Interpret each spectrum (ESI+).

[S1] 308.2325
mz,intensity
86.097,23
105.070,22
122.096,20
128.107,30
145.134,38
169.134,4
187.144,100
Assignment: Candidate ion formulas, none certain: C17H30N3O2+ 0.74. Under C17H30N3O2+: fragment formulas: 187.144 C9H19N2O2+, 145.134 C7H17N2O+, 128.107 C7H14NO+. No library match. RT = 0.6 min

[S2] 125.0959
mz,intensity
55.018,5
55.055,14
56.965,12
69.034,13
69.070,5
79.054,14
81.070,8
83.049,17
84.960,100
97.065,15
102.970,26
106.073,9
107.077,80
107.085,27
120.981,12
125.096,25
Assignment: Neutral losses: H2O to 107.085, C2H4 to 97.065, C3H6 to 83.049, C2H6O to 79.054. Assigned ions: 107.085 C8H11+, 97.065 C6H9O+, 83.049 C5H7O+, 79.054 C6H7+, 69.034 C4H5O+, 55.055 C4H7+. C8H13O+; most likely C8H12O as [M+H]+. No structure assigned. Much of the strong signal is not assigned to this ion. RT = 0.8 min

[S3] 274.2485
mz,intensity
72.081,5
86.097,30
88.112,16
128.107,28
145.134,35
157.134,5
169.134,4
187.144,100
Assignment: Fragments with one fitting formula: 157.134 C8H17N2O+, 145.134 C7H17N2O+, 128.107 C7H14NO+, 88.112 C5H14N+, 86.097 C5H12N+, 72.081 C4H10N+. Commonly read as 86.097 (leucine or isoleucine immonium), though other structures fit. Candidate ion formulas, none certain: C14H32N3O2+ 0.24. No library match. RT = 0.6 min

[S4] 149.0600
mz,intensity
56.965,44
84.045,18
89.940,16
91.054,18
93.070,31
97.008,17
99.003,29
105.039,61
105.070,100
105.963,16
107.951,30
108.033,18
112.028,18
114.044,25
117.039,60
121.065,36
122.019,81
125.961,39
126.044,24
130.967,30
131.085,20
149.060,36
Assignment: Neutral losses: CO to 121.065, CO2 to 105.070. Fragments: 121.065 C8H9O+, 105.070 C8H9+, 93.070 C7H9+, 91.054 C7H7+. Tentative composition C9H9O2+. Much of the strong signal is not assigned to this ion. RT = 0.8 min

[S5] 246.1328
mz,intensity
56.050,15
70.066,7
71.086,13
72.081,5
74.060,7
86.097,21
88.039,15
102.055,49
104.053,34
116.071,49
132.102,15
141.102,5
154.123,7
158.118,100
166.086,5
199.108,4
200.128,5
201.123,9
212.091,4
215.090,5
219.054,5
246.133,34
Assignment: Fragments: 158.118 C8H16NO2+, 116.071 C5H10NO2+, 102.055 C4H8NO2+, 86.097 C5H12N+. Tentative composition C11H20NO5+. Class: Carboxylic acids and derivatives. RT = 0.7 min

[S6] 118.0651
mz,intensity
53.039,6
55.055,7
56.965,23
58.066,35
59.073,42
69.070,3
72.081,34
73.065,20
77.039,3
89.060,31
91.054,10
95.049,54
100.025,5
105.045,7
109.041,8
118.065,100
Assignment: Neutral losses: HCN to 91.054. Fragment formulas: 91.054 C7H7+, 77.039 C6H5+, 53.039 C4H5+. Composition C8H8N+; not identified further. RT = 0.8 min

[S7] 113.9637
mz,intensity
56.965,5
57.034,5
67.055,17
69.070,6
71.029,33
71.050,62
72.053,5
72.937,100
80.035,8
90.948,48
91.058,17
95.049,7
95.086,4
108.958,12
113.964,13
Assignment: Likely iron adduct ion: FeC2H4NO+. RT = 0.6 min

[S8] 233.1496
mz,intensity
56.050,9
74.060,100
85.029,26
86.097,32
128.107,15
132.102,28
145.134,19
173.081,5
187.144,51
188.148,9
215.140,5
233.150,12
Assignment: Neutral losses: CH2O2 to 187.144. Peaks explained: 187.144 C9H19N2O2+, 86.097 C5H12N+, 74.060 C3H8NO+. C10H21N2O4+; most likely C10H20N2O4 as [M+H]+. No structure assigned. Class: Carboxylic acids and derivatives. RT = 0.6 min.
Structure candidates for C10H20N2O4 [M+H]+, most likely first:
  0.30 Threonylleucine, CC(C)CC(NC(=O)C(N)C(C)O)C(=O)O
  0.10 Thr-Ile, CCC(C)C(NC(=O)C(N)C(C)O)C(=O)O
  0.60 something else

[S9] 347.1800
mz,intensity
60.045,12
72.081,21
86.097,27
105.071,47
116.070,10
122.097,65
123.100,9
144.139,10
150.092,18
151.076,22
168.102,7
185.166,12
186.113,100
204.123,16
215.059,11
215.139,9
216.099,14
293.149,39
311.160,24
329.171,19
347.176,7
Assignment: Neutral losses: H2O to 329.171, 2 H2O to 311.160, 3 H2O to 293.149. Tentative composition C15H27N2O7+. Another ion of the same compound would help confirm this. RT = 0.6 min

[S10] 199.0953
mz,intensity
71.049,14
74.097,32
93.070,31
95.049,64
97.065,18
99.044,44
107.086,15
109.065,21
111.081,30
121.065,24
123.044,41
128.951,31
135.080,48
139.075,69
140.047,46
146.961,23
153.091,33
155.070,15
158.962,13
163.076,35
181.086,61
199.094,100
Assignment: Neutral losses: H2O to 181.086, 2 H2O to 163.076, C2H4O2 to 139.075, CH2O2 + H2O to 135.080. Fragments with one fitting formula: 123.044 C7H7O2+, 111.081 C7H11O+, 109.065 C7H9O+, 107.086 C8H11+, 99.044 C5H7O2+, 97.065 C6H9O+, 95.049 C6H7O+, 93.070 C7H9+. No formula scored well. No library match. RT = 0.7 min

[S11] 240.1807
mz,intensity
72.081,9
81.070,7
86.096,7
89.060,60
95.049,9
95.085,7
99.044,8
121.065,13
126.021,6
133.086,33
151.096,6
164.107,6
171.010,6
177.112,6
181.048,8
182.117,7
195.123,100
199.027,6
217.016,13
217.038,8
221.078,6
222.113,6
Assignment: Neutral losses: C2H7N to 195.123. C10H26NO5+; most likely C10H22O5 as [M+NH4]+. No structure assigned. This scan alone may not settle the call. RT = 0.6 min.
Structure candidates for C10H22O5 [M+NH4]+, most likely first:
  0.23 3,6,9,12-Tetraoxatetradecan-1-ol, CCOCCOCCOCCOCCO
  0.77 something else

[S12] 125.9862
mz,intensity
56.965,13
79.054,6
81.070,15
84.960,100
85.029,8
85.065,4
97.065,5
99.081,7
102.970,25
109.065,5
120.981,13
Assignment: Likely calcium adduct ion: CaC3H4NO2+. RT = 0.7 min

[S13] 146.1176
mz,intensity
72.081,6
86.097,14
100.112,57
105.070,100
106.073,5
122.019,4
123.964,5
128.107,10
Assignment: Neutral losses: H2O to 128.107, CH2O2 to 100.112, C2H4O2 to 86.097. Fragment formulas: 100.112 C6H14N+, 86.097 C5H12N+. Composition C7H16NO2+; not identified further. Much of the strong signal is not assigned to this ion. RT = 0.8 min

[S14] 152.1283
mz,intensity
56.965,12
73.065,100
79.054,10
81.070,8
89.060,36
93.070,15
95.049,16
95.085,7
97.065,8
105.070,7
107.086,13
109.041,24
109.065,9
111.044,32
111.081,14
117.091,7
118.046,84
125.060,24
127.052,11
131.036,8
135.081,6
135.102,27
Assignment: Neutral losses: NH3 to 135.102. Tentatively 2-(2-Ethoxyethoxy)ethanol, CCOCCOCCO (C6H14O3, [M+NH4]+). Much of the strong signal is not assigned to this ion. RT = 0.8 min

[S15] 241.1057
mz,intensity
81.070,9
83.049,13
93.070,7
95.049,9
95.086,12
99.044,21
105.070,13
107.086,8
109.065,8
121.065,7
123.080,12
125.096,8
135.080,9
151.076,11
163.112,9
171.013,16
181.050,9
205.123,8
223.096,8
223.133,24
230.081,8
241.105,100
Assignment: Neutral losses: H2O to 223.096. Fragments with one fitting formula: 163.112 C11H15O+, 109.065 C7H9O+, 105.070 C8H9+, 99.044 C5H7O2+, 95.086 C7H11+, 95.049 C6H7O+, 83.049 C5H7O+, 81.070 C6H9+. No formula scored well. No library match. RT = 0.8 min

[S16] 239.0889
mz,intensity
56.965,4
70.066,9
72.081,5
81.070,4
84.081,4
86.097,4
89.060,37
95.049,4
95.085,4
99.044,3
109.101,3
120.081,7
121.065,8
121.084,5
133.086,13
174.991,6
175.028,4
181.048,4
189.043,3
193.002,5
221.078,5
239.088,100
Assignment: Neutral losses: H2O to 221.078. Fragments with one fitting formula: 120.081 C8H10N+, 95.085 C7H11+, 89.060 C4H9O2+, 86.097 C5H12N+, 84.081 C5H10N+, 81.070 C6H9+, 72.081 C4H10N+, 70.066 C4H8N+. Commonly read as 120.081 (phenylalanine immonium), 89.060 (polyethylene glycol unit), 70.066 (proline immonium), though other structures fit. No formula scored well. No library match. RT = 0.6 min

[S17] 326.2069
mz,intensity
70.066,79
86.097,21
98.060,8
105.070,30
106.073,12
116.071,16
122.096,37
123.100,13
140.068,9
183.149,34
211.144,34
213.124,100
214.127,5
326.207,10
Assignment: Fragments: 213.124 C10H17N2O3+, 122.096 C8H12N+, 70.066 C4H8N+. [M+H]+ of C16H27N3O4; a weak lead is Ile-Pro-Pro, CCC(C)C(N)C(=O)N1CCCC1C(=O)N1CCCC1C(=O)O or something close to it. Class: Polypeptides. RT = 0.6 min.
Structure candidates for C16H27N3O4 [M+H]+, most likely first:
  0.54 Ile-Pro-Pro, CCC(C)C(N)C(=O)N1CCCC1C(=O)N1CCCC1C(=O)O
  0.13 Leu-Pro-Pro, CC(C)CC(N)C(=O)N1CCCC1C(=O)N1CCCC1C(=O)O
  0.33 something else

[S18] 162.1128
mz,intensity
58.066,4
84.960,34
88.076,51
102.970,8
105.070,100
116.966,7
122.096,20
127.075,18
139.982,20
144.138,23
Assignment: Neutral losses: H2O + NH3 to 127.075. Tentative composition C7H16NO3+. Much of the strong signal is not assigned to this ion. RT = 0.7 min

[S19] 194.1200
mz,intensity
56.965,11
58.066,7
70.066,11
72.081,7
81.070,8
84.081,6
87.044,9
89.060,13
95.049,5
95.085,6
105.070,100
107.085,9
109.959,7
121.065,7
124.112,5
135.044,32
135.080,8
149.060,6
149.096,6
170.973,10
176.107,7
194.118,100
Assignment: Fragments with one fitting formula: 89.060 C4H9O2+, 72.081 C4H10N+, 58.066 C3H8N+. No formula scored well. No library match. RT = 0.7 min

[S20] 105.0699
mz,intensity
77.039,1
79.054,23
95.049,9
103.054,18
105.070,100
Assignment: Main product ions: 79.054 C6H7+, 77.039 C6H5+. Composition C8H9+; not identified further. RT = 0.7 min

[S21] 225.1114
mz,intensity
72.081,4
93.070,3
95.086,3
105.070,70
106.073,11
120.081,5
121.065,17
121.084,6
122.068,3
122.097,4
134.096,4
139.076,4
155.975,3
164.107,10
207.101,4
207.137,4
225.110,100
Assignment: Fragments with one fitting formula: 164.107 C10H14NO+, 134.096 C9H12N+, 122.097 C8H12N+, 121.065 C8H9O+, 120.081 C8H10N+, 105.070 C8H9+, 72.081 C4H10N+. Candidate ion formulas, none certain: C12H17O4+ 0.49. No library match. RT = 0.7 min

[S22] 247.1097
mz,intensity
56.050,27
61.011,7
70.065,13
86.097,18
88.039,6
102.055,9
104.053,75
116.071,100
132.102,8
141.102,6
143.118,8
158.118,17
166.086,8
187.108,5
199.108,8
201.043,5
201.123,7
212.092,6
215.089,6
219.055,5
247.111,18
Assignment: Main product ions: 116.071 C5H10NO2+, 104.053 C4H10NS+, 56.050 C3H6N+. Likely Methionylproline, CSCCC(N)C(=O)N1CCCC1C(=O)O or a close isomer (C10H18N2O3S, [M+H]+). Class: Carboxylic acids and derivatives. RT = 0.6 min.
Structure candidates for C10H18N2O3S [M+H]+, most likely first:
  0.73 Methionylproline, CSCCC(N)C(=O)N1CCCC1C(=O)O
  0.27 something else

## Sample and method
Organism: Homo sapiens
Acquired on: Q Exactive
Preparation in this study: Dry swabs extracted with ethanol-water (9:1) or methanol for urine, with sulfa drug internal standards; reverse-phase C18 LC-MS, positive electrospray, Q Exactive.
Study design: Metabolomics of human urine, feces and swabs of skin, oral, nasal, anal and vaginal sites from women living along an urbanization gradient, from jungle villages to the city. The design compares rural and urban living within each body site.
Material: vagina
Method: C18 positive ESI, Q Exactive
Extract: ethanol-water (9:1)
Clinical group: healthy
Title: Amerindians UrbanizationGradient
Tags: feces, urine, skin, urban
